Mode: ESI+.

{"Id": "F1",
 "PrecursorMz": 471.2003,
 "ions": {"261.108": [100.0, "C13H18NaO4+"], "233.080": 32.2, "227.128": [25.0, "C12H19O4+"], "453.258": 21.6, "469.149": 20.3, "283.156": [18.4, "C15H23O5+"], "245.135": 17.1, "262.106": 13.2, "453.223": 13.0, "163.110": 9.0}}
Result: Ion C24H32NaO8+, likely [M+Na]+ of C24H32O8; structure open. A better scan would help confirm this. Eluted at 4.7 min.

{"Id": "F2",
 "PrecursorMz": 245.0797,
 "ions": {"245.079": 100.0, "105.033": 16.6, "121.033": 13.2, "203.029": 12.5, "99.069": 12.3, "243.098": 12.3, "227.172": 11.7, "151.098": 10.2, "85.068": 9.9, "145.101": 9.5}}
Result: Composition C12H14NaO4+; not identified further. Another ion of the same compound would help confirm this. Eluted at 4.7 min.

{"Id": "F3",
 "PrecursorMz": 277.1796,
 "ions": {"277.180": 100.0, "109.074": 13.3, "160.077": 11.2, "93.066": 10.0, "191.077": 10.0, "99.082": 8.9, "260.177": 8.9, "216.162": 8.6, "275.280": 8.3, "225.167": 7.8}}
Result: Ion formula probably C15H26NaO3+. A better scan would help confirm this. Eluted at 4.7 min.

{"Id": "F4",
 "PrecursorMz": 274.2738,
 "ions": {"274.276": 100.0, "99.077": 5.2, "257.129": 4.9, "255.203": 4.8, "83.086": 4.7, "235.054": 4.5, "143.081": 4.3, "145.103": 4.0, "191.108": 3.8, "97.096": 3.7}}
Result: Ion formula probably C16H36NO2+. A better scan would help confirm this. Eluted at 4.7 min.

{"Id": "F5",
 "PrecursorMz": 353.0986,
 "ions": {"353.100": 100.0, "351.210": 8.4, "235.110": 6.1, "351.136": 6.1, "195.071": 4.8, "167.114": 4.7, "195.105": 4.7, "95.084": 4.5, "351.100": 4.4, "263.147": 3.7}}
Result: Composition C18H18NaO6+; not identified further. Another ion of the same compound would help confirm this. Eluted at 4.7 min.

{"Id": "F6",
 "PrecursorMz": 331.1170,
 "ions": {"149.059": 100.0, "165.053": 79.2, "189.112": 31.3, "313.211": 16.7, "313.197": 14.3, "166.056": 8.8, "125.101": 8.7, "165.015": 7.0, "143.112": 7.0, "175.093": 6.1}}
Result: Composition C18H19O6+; not identified further. A better scan would help confirm this. Eluted at 4.7 min.

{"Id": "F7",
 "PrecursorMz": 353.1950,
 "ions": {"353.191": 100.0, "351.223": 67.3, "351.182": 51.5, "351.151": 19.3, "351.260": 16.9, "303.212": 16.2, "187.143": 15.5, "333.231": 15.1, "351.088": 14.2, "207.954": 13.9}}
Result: Ion formula probably C17H30NaO6+. Another ion of the same compound would help confirm this. Much of the strong signal is not assigned to this ion. Eluted at 4.7 min.

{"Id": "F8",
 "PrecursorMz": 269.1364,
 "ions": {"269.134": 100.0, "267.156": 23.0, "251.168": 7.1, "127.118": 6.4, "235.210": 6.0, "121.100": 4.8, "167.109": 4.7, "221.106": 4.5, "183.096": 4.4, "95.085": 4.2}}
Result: Composition C12H22NaO5+; not identified further. Another ion of the same compound would help confirm this. Eluted at 4.8 min.

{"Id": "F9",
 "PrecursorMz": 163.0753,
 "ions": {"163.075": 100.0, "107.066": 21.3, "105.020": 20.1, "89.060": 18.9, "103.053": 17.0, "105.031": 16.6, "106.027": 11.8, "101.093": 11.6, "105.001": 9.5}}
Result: Ion formula probably C10H11O2+. Eluted at 4.8 min.

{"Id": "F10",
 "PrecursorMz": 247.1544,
 "ions": {"173.081": [100.0, "C8H13O4+"], "89.023": [90.4, "C3H5O3+"], "145.086": [69.0, "C7H13O3+"], "191.090": [43.8, "C8H15O5+"], "135.010": 14.5, "135.030": [12.6, "C4H7O5+"], "117.021": 12.4, "192.094": 10.7, "99.008": [10.5, "C4H3O3+"], "107.037": 7.6}}
Result: [M+H]+ of C12H22O5, probably dibutyl (s)-malate, CCCCOC(=O)CC(O)C(=O)OCCCC. Eluted at 4.9 min.
Candidates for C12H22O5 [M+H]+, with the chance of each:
- dibutyl (s)-malate, CCCCOC(=O)CC(O)C(=O)OCCCC (72%)
- none of these (28%)

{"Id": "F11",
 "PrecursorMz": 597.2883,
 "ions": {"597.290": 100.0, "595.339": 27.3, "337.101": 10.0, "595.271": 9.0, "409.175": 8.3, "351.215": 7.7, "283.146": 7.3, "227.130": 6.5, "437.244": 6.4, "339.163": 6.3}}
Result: Composition C28H46NaO12+; not identified further. Another ion of the same compound would help confirm this. Eluted at 4.9 min.

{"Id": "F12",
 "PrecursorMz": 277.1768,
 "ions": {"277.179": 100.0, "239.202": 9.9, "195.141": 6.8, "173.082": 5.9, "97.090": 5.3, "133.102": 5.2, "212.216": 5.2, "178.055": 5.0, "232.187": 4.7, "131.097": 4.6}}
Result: Ion formula probably C15H26NaO3+. A better scan would help confirm this. Eluted at 4.9 min.

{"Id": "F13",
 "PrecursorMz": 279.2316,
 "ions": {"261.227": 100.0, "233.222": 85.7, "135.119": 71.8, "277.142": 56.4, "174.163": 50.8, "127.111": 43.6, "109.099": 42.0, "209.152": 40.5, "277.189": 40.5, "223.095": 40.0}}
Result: Formula: undetermined. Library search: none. Eluted at 4.9 min.

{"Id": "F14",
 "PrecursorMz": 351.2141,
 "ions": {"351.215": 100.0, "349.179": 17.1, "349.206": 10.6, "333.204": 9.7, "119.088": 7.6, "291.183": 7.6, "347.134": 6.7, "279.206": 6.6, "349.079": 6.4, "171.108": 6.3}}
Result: Ion formula probably C20H31O5+. A better scan would help confirm this. Eluted at 4.9 min.

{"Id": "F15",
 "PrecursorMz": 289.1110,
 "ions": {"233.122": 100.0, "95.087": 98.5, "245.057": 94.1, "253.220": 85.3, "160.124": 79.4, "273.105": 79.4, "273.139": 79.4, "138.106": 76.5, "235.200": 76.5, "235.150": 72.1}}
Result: By mass alone: 95.087 C7H11+. Formula: undetermined. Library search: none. Eluted at 4.9 min.

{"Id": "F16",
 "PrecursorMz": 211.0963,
 "ions": {"149.060": [100.0, "C9H9O2+"], "105.034": [18.6, "C7H5O+ benzoyl"], "150.062": 14.1, "211.093": 9.4, "149.014": 6.8, "165.167": 4.2}}
Result: [M+H]+ of C11H14O4, probably 2-(2-Hydroxyethoxy)ethyl benzoate, O=C(OCCOCCO)c1ccccc1. A better scan would help confirm this. Eluted at 4.9 min.
Candidates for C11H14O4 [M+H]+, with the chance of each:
- 2-(2-Hydroxyethoxy)ethyl benzoate, O=C(OCCOCCO)c1ccccc1 (76%)
- none of these (24%)

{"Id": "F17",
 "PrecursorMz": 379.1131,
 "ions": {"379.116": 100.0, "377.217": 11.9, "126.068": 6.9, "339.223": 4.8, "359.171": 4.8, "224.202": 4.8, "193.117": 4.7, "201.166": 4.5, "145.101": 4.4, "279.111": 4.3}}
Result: Ion formula probably C20H20NaO6+. Another ion of the same compound would help confirm this. Eluted at 5.0 min.

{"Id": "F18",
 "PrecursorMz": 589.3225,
 "ions": {"227.127": [100.0, "C12H19O4+"], "401.218": [99.9, "C20H33O8+"], "571.309": [62.3, "C29H47O11+"], "415.237": [56.1, "C21H35O8+"], "213.113": [52.9, "C11H17O4+"], "553.300": [45.7, "C29H45O10+"], "383.211": 38.5, "189.112": [32.0, "C9H17O4+"], "228.130": 25.8, "572.307": 23.2}}
Result: Ion formula probably C29H49O12+. Eluted at 5.0 min.

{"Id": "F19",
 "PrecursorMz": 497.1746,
 "ions": {"497.175": [100.0, "precursor"], "261.111": 30.4, "233.083": [9.7, "C13H13O4+"], "337.103": [8.2, "C18H18NaO5+"], "259.094": 6.3, "381.088": 6.3, "495.221": 6.0, "269.124": [5.2, "C10H21O8+"], "261.160": 4.9, "239.131": 4.7}}
Result: Ion C25H30NaO9+, likely [M+Na]+ of C25H30O9; structure open. A better scan would help confirm this. Eluted at 5.0 min.

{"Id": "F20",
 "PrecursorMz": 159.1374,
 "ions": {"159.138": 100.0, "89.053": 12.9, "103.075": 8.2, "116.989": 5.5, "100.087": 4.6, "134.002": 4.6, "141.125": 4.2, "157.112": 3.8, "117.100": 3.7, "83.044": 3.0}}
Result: Ion formula probably C9H19O2+. Eluted at 5.1 min.

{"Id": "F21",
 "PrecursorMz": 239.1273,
 "ions": {"163.077": [100.0, "C10H11O2+"], "163.053": 29.1, "164.076": 19.8, "105.032": 17.8, "99.077": 8.3, "163.018": 7.9, "233.104": 7.2, "221.112": 6.6, "99.047": 6.6, "105.015": 6.2}}
Result: Ion C13H19O4+, likely [M+H]+ of C13H18O4; structure open. Class: Benzene and substituted derivatives. A better scan would help confirm this. Eluted at 5.1 min.
Candidates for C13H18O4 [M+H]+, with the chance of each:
- 1-(2-hydroxypropoxy)propan-2-yl benzoate, CC(O)COCC(C)OC(=O)c1ccccc1 (17%)
- 1-(1-hydroxypropan-2-yloxy)propan-2-yl benzoate, CC(CO)OCC(C)OC(=O)c1ccccc1 (8%)
- 2-(2-hydroxypropoxy)propyl benzoate, CC(O)COC(C)COC(=O)c1ccccc1 (8%)
- 3-(3-hydroxypropoxy)propyl benzoate, O=C(OCCCOCCCO)c1ccccc1 (5%)
- 2-(1-hydroxypropan-2-yloxy)propyl benzoate, CC(CO)OC(C)COC(=O)c1ccccc1 (4%)
- none of these (58%)

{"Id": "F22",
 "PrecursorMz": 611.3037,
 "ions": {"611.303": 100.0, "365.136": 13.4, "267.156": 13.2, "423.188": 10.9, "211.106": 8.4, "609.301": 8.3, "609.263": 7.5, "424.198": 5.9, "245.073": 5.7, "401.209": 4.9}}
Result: Composition C29H48NaO12+; not identified further. Another ion of the same compound would help confirm this. Eluted at 5.1 min.

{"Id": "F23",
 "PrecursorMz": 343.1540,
 "ions": {"163.077": [100.0, "C10H11O2+"], "105.033": [23.4, "C7H5O+"], "149.064": 11.9, "164.081": 11.3, "323.219": 9.2, "177.052": 5.6, "227.119": 5.2, "162.914": 4.4, "95.087": [4.1, "C7H11+"], "91.039": [4.1, "C3H7O3+"]}}
Result: [M+H]+ of C20H22O5; probably Di(propylene glycol) dibenzoate, CC(COCC(C)OC(=O)c1ccccc1)OC(=O)c1ccccc1 or a near isomer. Eluted at 5.1 min.
Candidates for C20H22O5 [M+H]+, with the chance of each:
- Di(propylene glycol) dibenzoate, CC(COCC(C)OC(=O)c1ccccc1)OC(=O)c1ccccc1 (43%)
- 2-(2-benzoyloxypropoxy)propyl benzoate, CC(COC(=O)c1ccccc1)OCC(C)OC(=O)c1ccccc1 (9%)
- 3-(3-benzoyloxypropoxy)propyl benzoate, O=C(OCCCOCCCOC(=O)c1ccccc1)c1ccccc1 (6%)
- none of these (42%)

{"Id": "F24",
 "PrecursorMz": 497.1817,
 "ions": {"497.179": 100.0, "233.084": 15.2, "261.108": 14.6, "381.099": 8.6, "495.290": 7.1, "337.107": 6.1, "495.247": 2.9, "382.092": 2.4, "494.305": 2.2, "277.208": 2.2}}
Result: Ion formula probably C25H30NaO9+. A better scan would help confirm this. Eluted at 5.1 min.

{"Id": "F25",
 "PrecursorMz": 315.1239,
 "ions": {"149.060": [100.0, "C9H9O2+"], "150.064": 17.5, "279.231": 10.3, "105.034": [6.9, "C7H5O+ benzoyl"], "295.227": 4.1}}
Result: [M+H]+ of C18H18O5, probably Diethylene glycol dibenzoate, O=C(OCCOCCOC(=O)c1ccccc1)c1ccccc1. A better scan would help confirm this. Eluted at 5.1 min.
Candidates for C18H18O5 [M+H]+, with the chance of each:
- Diethylene glycol dibenzoate, O=C(OCCOCCOC(=O)c1ccccc1)c1ccccc1 (87%)
- none of these (13%)

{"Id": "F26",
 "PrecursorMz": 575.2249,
 "ions": {"337.104": 100.0, "365.132": 60.4, "261.110": 42.5, "338.109": 29.3, "366.150": 20.3, "245.140": [16.2, "C12H21O5+"], "262.110": 12.9, "335.222": 7.2, "573.256": 6.9, "573.297": 6.8}}
Result: Ion C31H36NaO9+, likely [M+Na]+ of C31H36O9; structure open. A better scan would help confirm this. Eluted at 5.1 min.

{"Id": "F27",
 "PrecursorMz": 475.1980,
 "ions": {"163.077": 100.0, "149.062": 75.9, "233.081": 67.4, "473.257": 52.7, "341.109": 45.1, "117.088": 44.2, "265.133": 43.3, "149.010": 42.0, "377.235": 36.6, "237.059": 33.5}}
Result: Ion formula probably C25H31O9+. Another ion of the same compound would help confirm this. Much of the strong signal is not assigned to this ion. Eluted at 5.1 min.

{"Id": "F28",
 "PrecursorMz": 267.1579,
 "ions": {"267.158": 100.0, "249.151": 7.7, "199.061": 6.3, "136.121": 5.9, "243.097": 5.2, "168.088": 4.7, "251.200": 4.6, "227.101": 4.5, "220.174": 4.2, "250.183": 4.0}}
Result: Ion formula probably C15H23O4+. A better scan would help confirm this. Eluted at 5.1 min.

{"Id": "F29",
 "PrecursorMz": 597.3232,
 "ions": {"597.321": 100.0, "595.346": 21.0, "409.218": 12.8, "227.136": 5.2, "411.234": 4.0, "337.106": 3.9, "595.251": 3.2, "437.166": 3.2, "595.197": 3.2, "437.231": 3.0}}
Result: Ion formula probably C29H50NaO11+. Another ion of the same compound would help confirm this. Eluted at 5.1 min.

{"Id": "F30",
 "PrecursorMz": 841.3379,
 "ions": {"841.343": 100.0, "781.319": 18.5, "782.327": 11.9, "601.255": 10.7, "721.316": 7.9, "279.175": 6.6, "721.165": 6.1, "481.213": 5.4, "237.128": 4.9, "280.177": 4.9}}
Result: Mass differences fit C2H4O2 to 781.319. Formula: undetermined. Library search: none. Eluted at 5.1 min.

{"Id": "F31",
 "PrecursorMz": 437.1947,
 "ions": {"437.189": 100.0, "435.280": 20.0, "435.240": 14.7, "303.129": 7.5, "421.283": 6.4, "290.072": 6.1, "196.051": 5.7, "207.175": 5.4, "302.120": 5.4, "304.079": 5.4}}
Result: Ion formula probably C24H30NaO6+. Another ion of the same compound would help confirm this. Eluted at 5.2 min.

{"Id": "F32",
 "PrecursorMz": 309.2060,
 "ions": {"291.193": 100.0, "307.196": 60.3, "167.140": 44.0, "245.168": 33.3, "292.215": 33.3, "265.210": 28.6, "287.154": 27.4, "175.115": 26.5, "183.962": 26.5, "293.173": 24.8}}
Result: Ion formula probably C18H29O4+. A better scan would help confirm this. Much of the strong signal is not assigned to this ion. Eluted at 5.2 min.

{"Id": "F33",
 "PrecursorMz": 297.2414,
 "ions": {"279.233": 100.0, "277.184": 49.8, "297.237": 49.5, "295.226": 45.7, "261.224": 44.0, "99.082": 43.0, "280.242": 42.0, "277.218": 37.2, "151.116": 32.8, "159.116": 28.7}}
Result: Ion formula probably C18H33O3+. Much of the strong signal is not assigned to this ion. Eluted at 5.2 min.

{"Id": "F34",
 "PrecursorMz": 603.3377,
 "ions": {"415.233": [100.0, "C21H35O8+"], "227.128": [75.6, "C12H19O4+"], "397.222": [37.6, "C21H33O7+"], "567.320": [30.4, "C30H47O10+"], "585.321": [29.0, "C30H49O11+"], "365.135": 25.1, "189.115": 22.5, "171.102": [17.5, "C9H15O3+"], "416.240": 17.5, "125.097": [12.1, "C8H13O+"]}}
Result: Ion formula probably C30H51O12+. Eluted at 5.2 min.

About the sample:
Organism: Homo sapiens
Mass spectrometer: maXis
Preparation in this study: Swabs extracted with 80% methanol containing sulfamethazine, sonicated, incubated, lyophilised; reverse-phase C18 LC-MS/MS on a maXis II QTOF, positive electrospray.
Extract: 80% methanol
Method: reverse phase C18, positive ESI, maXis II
Treatment: decomposition of donor body outdoors
Material: skin swab
Clinical group: deceased
Data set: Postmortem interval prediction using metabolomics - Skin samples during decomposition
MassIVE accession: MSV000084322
